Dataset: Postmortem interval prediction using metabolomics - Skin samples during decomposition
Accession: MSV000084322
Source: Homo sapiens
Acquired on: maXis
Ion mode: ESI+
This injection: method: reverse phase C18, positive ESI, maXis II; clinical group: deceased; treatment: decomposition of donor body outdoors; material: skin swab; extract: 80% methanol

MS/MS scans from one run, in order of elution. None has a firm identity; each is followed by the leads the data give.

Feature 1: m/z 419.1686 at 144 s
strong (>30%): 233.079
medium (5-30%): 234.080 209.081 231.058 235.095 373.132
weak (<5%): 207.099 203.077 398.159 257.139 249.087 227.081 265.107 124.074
Formula candidates: C20H24FN4O5+, score 0.80. The first would be C20H23FN4O5 as [M+H]+. Under C20H24FN4O5+: main product ions: 373.132 C18H18FN4O4+, 231.058 C12H8FN2O2+, 207.099 C7H15N2O5+.

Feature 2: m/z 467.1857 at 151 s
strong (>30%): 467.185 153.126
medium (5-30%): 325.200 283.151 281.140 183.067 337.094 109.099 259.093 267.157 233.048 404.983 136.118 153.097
Tentative composition C21H32NaO10+. Another ion of the same compound would help confirm this.

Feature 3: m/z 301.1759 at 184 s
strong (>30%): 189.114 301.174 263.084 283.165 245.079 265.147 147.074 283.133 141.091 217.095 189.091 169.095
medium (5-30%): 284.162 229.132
Precursor loses H2O to 283.165.

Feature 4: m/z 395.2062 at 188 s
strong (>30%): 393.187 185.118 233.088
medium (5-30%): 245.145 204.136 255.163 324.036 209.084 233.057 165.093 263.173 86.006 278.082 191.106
The ion is C19H32NaO7+. Another ion of the same compound would help confirm this.

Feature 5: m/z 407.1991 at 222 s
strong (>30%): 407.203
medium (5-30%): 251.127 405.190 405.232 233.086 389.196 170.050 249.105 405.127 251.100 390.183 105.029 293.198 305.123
Unknown.

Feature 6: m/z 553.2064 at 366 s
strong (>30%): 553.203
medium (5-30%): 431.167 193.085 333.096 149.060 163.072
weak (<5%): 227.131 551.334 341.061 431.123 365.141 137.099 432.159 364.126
No annotation.

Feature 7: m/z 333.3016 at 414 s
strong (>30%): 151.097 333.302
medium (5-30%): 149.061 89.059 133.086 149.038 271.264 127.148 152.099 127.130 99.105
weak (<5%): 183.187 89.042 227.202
Tentatively 2-[2-(2-tridecoxyethoxy)ethoxy]ethanol, CCCCCCCCCCCCCOCCOCCOCCO or a related isomer (C19H40O4, [M+H]+).
Ranked candidates for C19H40O4 [M+H]+: 2-[2-(2-tridecoxyethoxy)ethoxy]ethanol, CCCCCCCCCCCCCOCCOCCOCCO (0.41); none of these (0.59)
Peaks: m/z 127.148 C9H19+; m/z 151.097 C6H15O4+ (loss of C13H26); m/z 271.264 C17H35O2+ (loss of C2H6O2); m/z 333.302 C19H41O4+ (precursor)

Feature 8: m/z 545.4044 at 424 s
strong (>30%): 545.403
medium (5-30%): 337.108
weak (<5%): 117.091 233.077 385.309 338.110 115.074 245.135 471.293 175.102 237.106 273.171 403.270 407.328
Tentative composition C28H58NaO8+. Another ion of the same compound would help confirm this.

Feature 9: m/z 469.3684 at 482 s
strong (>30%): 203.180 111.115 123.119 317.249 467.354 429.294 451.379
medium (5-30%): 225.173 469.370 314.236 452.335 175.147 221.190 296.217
Tentative composition C31H49O3+. This scan alone may not settle the call. Some main peaks are unassigned, so the spectrum may be mixed.

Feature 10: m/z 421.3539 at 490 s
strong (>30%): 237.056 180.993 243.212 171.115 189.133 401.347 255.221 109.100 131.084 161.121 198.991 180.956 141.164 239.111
Precursor loses HF to 401.347. Low-mass fragments fit 141.164 C10H21+.

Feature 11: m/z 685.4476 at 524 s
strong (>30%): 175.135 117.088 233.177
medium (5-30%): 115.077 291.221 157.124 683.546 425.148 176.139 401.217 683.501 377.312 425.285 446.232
Low-mass fragments fit 157.124 C9H17O2+.

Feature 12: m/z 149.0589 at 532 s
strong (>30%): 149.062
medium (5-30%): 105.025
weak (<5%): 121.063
Tentative composition C9H9O2+. May be an in-source fragment.

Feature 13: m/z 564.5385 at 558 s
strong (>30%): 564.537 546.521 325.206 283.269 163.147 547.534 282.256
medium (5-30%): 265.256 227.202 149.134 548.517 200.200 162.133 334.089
Tentative composition C36H70NO3+. This scan alone may not settle the call.
